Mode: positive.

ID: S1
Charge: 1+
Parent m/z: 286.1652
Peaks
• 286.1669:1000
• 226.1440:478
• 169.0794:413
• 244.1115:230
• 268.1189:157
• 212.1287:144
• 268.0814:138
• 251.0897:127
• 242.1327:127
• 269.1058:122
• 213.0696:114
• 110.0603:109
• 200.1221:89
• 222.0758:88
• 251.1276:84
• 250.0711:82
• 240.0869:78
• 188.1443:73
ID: Losses from the precursor: H2O + NH3 to 251.1276, C2H4O2 to 226.1440. Small ions: 110.0603 C6H8NO+. It comes off at 1.5 min.

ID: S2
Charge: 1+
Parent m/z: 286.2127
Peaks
• 142.1228:1000 "C8H16NO+ (loss of C6H12N2O2)"
• 269.1861:679 "C14H25N2O3+ (loss of NH3)"
• 100.1121:321 "C6H14N+ (loss of C8H14N2O3)"
• 210.1490:219 "C12H20NO2+ (loss of C2H8N2O)"
• 286.2107:208 "C14H28N3O3+ precursor"
• 159.1494:196 "C8H19N2O+ (loss of C6H9NO2)"
• 268.1181:164
• 269.1021:160
• 251.0915:150
• 228.1599:136 "C12H22NO3+ (loss of C2H6N2)"
• 223.0961:102
• 205.0864:95
• 251.1279:82
• 233.1176:78
• 128.0706:77 "C6H10NO2+ (loss of C8H18N2O)"
• 233.0814:72
• 222.1124:70
• 250.1084:59
ID: C14H28N3O3+; most likely C14H27N3O3 as [M+H]+. No structure assigned. It comes off at 3.3 min.

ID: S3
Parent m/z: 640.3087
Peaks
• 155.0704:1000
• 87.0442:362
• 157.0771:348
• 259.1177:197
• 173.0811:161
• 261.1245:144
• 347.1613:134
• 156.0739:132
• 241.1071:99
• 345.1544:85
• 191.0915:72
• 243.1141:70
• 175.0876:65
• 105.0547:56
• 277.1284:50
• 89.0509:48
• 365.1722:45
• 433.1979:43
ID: [M+NH4]+ of C28H44O15; best candidate, uncertain: CC(O)CC(=O)OC(C)CC(=O)OC(C)CC(=O)OC(C)CC(=O)OC(C)CC(=O)OC(C)CC(=O)OC(C)CC(=O)O. Likely class: Carboxylic acids and derivatives. The selected precursor is its M+2 isotope peak. It comes off at 8.9 min.

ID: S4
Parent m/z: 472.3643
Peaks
• 301.2014:1000 "C16H29O5+ (loss of C10H21NO)"
• 111.0441:776 "C6H7O2+"
• 287.1860:595 "C15H27O5+ (loss of C11H23NO)"
• 269.1750:551 "C15H25O4+"
• 81.0701:540 "C6H9+"
• 129.0548:524 "C6H9O3+"
• 161.0809:513 "C7H13O4+"
• 143.0704:417 "C7H11O3+"
• 117.0547:302 "C5H9O3+"
• 135.1168:279 "C10H15+"
• 123.1167:254 "C9H15+"
• 95.0857:239 "C7H11+"
• 115.0754:228 "C6H11O2+"
• 137.1326:193 "C10H17+"
• 147.0652:177 "C6H11O4+"
• 185.1539:171 "C11H21O2+"
• 315.1803:167 "C16H27O6+ (loss of C10H23N)"
• 472.3639:154 "C26H50NO6+ precursor"
ID: Best ion formula, uncertain: C26H50NO6+. It comes off at 11.7 min.

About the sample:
Source given for the study: environmental samples
Acquired on: Q Exactive
Preparation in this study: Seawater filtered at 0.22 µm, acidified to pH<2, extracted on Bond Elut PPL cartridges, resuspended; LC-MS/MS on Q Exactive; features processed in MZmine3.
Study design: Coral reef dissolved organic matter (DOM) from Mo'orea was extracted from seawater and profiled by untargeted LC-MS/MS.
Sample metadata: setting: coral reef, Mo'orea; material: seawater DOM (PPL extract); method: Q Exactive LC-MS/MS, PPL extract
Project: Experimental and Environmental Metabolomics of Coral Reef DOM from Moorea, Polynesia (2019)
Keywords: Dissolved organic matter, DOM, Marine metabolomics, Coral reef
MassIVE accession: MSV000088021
